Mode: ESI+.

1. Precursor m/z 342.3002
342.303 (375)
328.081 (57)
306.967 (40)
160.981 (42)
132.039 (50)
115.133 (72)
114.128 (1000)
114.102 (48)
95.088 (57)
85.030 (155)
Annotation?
C20H40NO3+; most likely C20H39NO3 as [M+H]+. No structure assigned. Likely class: Carboxylic acids and derivatives. Confidence 0.80. It comes off at 293 s.
Candidates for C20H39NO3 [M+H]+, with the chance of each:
- 2-(dodecanoylamino)octanoic acid, CCCCCCCCCCCC(=O)NC(CCCCCC)C(=O)O (39%)
- other (61%)
Peak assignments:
- 114.128: C7H16N+
- 342.303: C20H40NO3+ (precursor)

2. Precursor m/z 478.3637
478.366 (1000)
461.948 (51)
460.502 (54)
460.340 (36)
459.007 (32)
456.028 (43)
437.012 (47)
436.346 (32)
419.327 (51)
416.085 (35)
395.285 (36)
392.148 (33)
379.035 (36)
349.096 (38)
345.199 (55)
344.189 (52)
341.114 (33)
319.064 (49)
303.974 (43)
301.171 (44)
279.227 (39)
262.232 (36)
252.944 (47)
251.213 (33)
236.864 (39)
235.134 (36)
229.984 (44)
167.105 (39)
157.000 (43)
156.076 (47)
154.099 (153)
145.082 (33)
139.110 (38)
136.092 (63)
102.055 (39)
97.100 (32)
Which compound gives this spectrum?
Low-mass fragments fit 156.076 C6H10N3O2+, 102.055 C4H8NO2+. It comes off at 297 s.

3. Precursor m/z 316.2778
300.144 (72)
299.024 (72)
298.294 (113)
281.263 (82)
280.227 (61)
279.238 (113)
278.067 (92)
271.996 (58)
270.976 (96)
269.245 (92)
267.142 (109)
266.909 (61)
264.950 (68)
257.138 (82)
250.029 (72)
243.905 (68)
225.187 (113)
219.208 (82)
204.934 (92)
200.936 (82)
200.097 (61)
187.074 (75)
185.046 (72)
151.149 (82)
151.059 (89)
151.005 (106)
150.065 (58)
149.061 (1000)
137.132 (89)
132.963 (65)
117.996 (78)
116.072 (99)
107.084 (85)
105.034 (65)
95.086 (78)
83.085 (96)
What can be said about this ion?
Low-mass fragments fit 95.086 C7H11+, 83.085 C6H11+. It comes off at 298 s.

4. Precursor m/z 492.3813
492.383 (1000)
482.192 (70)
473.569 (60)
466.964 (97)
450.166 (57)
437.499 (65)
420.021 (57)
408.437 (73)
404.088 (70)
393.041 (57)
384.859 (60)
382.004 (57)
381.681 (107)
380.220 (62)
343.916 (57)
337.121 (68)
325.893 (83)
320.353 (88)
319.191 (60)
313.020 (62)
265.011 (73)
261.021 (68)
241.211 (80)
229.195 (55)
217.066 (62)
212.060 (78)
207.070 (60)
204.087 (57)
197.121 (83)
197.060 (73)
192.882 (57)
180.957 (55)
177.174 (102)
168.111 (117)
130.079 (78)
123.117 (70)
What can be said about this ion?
Best ion formula, uncertain: C26H55NO5P+. This ion alone may not settle the call. It comes off at 306 s.

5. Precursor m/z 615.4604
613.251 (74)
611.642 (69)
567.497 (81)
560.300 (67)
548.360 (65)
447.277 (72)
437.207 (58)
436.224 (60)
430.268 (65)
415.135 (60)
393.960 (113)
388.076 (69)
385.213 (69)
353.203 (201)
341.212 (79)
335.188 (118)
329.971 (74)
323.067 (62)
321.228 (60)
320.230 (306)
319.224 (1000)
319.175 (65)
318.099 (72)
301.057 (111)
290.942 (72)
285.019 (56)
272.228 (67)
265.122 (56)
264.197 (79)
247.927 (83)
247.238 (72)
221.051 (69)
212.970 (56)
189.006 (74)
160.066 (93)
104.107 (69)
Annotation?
Best ion formula, uncertain: C36H64NaO6+. This ion alone may not settle the call. Confidence 0.56. It comes off at 370 s.
Peak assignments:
- 319.224: C18H32NaO3+

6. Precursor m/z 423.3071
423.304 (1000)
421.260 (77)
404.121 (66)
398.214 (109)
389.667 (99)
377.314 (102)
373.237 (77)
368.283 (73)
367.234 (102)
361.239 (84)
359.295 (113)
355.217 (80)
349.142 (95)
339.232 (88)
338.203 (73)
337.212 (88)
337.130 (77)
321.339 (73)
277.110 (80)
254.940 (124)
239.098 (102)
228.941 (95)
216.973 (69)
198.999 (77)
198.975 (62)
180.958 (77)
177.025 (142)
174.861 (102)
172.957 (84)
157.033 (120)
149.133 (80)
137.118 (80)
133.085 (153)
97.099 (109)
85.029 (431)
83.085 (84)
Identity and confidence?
Low-mass fragments fit 149.133 C11H17+, 85.029 C4H5O2+. It comes off at 394 s.

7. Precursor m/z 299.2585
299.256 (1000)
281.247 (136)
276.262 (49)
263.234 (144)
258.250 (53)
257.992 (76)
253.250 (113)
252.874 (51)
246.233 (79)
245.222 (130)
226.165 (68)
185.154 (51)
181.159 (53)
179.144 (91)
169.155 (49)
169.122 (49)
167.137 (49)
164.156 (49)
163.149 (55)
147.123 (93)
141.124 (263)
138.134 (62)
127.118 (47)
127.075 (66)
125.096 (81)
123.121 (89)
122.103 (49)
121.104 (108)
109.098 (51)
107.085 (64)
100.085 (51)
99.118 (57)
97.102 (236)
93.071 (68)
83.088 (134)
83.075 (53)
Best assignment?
Low-mass fragments fit 97.102 C7H13+. It comes off at 456 s.

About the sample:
Organism: Homo sapiens
Acquired on: impact
Study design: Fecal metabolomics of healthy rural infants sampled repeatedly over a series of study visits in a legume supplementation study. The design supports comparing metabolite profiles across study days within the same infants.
Sample: clinical group: healthy; extract: ethanol-water (9:1); material: feces; method: C18 reverse phase, ESI positive, Maxis Impact HD; time: day 2
Title: Malawi Legume Study
Keywords: Stool, metabolomics
